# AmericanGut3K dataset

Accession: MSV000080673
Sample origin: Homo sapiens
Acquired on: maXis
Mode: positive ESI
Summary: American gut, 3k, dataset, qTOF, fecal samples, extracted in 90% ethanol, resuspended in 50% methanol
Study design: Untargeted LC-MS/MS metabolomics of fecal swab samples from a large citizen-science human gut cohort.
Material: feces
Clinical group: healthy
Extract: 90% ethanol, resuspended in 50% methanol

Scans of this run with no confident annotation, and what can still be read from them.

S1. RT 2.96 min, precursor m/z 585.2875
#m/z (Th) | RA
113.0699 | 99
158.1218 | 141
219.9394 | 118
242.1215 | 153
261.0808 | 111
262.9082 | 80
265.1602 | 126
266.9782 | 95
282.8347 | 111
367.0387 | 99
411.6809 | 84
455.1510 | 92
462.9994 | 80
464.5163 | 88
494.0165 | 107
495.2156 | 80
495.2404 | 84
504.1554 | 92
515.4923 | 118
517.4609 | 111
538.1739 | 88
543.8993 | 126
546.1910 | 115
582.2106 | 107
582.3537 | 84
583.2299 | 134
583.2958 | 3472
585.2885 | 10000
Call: Best ion formula, uncertain: C24H50KO13+. A better scan would help confirm this.

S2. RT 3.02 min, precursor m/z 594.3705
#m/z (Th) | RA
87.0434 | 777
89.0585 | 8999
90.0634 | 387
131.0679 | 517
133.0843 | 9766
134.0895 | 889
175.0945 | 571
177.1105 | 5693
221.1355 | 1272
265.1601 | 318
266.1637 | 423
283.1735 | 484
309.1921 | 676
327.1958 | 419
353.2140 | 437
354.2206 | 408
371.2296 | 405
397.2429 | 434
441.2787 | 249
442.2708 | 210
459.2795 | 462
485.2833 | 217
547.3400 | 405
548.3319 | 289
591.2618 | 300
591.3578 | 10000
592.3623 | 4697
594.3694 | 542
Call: Best ion formula, uncertain: C25H56NO14+. A better scan would help confirm this. Some main peaks are unassigned, so the spectrum may be mixed.

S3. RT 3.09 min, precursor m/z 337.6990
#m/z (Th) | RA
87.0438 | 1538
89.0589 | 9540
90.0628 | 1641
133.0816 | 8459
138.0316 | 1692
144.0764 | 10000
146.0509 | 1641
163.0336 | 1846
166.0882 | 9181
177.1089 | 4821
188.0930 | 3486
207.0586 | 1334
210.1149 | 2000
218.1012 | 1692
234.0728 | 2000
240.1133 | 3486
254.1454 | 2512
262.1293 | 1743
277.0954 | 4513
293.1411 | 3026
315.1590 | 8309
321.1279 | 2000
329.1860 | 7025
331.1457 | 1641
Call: Small ions: 89.0589 C4H9O2+, 87.0438 C4H7O2+. Possible markers: 89.0589 (polyethylene glycol unit).
